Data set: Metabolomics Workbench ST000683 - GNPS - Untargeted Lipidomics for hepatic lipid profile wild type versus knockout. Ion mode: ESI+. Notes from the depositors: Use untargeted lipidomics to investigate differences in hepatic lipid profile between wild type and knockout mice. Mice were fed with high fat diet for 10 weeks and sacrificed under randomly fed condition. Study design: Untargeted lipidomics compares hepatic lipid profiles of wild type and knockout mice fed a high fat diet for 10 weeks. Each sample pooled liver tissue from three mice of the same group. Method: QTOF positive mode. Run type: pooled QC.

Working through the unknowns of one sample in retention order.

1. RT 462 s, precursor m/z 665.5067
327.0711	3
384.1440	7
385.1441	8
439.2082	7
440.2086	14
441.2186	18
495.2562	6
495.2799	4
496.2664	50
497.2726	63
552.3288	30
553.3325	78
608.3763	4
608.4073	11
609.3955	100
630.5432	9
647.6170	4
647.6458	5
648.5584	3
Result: Tentative composition C41H70NaO5+. Another ion of the same compound would help confirm this.

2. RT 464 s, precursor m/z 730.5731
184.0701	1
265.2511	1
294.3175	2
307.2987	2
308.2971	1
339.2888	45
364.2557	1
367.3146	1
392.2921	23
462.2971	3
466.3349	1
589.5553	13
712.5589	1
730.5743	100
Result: A weak lead: PE O-36:2, C41H80NO7P, [M+H]+.
Annotated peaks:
730.5743: precursor
589.5553: C39H73O3+
462.2971: C23H45NO6P+
392.2921: C20H43NO4P+
339.2888: C21H39O3+
307.2987: C21H39O+

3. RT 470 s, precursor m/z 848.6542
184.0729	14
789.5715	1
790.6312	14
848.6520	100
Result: C50H91NO7P+; most likely C50H90NO7P as [M+H]+. No structure assigned. This scan alone may not settle the call.
Annotated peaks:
848.6520: precursor
184.0729: C5H15NO4P+

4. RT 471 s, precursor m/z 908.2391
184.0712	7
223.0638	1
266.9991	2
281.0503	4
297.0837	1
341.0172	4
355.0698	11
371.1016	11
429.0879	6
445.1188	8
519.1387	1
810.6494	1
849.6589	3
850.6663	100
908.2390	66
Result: Likely siloxane background ion. This scan alone may not settle the call.

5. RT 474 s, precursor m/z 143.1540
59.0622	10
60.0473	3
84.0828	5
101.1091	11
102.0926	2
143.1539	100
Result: Tentative composition C8H19N2+. Another ion of the same compound would help confirm this.

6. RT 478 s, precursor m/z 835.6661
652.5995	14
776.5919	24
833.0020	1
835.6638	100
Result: Likely the lipid SM 42:2;O2 (C47H93N2O6P, [M+Na]+).
Annotated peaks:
835.6638: precursor
776.5919: C44H84NNaO6P+

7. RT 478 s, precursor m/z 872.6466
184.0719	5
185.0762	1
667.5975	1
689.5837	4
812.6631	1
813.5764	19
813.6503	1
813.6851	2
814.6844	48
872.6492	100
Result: The ion is C50H92NNaO7P+.

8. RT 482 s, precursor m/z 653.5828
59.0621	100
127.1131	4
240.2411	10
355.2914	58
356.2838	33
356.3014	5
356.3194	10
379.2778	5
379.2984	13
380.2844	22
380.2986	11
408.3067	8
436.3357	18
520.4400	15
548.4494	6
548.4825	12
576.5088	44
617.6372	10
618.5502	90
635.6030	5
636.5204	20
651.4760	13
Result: Tentative composition C39H77N2O5+. Another ion of the same compound would help confirm this.

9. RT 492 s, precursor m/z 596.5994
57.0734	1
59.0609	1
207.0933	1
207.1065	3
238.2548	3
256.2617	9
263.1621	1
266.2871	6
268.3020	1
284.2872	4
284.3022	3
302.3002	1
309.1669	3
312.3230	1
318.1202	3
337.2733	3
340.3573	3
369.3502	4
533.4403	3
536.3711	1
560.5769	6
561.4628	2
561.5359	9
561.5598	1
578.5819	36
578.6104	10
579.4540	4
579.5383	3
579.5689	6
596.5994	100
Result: Tentative composition C38H78NO3+.

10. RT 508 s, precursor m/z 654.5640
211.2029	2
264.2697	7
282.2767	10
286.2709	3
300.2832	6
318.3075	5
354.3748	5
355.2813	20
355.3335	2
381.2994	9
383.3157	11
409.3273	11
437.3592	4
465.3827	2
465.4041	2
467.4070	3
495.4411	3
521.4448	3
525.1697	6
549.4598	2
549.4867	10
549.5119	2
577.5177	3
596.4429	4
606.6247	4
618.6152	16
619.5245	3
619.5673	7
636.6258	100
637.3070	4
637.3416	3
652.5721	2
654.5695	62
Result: Tentative composition C39H76NO6+. This scan alone may not settle the call.

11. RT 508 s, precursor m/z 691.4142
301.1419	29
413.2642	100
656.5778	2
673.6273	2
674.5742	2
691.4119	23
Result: C40H60NaO8+; most likely C40H60O8 as [M+Na]+. No structure assigned.
Annotated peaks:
691.4119: precursor
413.2642: C24H38NaO4+

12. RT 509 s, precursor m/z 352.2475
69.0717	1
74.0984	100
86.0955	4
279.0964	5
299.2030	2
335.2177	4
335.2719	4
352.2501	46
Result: The ion is C20H34NO4+. This scan alone may not settle the call.

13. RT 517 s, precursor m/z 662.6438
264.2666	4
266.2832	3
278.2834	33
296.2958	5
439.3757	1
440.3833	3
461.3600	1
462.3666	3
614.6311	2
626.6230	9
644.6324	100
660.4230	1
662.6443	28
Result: A weak lead: Cer 43:2;O2, C43H83NO3, [M+H]+.
Annotated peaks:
662.6443: precursor
644.6324: C43H82NO2+
626.6230: C43H80NO+
296.2958: C19H38NO+
278.2834: C19H36N+

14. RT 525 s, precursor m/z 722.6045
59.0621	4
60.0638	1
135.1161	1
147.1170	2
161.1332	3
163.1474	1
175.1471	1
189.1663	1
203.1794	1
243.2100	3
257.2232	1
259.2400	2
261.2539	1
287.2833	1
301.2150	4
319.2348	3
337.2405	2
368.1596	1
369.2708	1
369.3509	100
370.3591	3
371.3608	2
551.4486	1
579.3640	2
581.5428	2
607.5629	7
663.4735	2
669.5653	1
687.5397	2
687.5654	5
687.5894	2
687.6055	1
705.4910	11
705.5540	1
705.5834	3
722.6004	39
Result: Likely the lipid CE 20:4;O2 (C47H76O4, [M+NH4]+).
Annotated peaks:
722.6004: precursor
607.5629: C39H75O4+
369.3509: C27H45+

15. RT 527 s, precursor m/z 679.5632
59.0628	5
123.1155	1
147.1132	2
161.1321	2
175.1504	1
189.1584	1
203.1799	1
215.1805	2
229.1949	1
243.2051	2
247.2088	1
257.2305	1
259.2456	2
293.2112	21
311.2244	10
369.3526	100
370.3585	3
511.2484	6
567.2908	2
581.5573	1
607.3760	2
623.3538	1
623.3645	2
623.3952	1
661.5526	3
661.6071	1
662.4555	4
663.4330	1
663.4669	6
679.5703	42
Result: Tentative composition C45H75O4+. Likely class: Steroids and steroid derivatives. This scan alone may not settle the call.
Annotated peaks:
679.5703: precursor
369.3526: C27H45+
293.2112: C18H29O3+

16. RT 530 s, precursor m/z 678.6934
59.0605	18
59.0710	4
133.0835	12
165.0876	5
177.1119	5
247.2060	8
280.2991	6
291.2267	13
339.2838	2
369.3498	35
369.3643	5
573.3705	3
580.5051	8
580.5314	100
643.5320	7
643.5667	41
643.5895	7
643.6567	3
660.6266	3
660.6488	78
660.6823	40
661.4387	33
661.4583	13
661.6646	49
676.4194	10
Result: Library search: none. No confident formula. Precursor loses H2O to 660.6823. Low-mass fragments fit 59.0605 C2H7N2+.
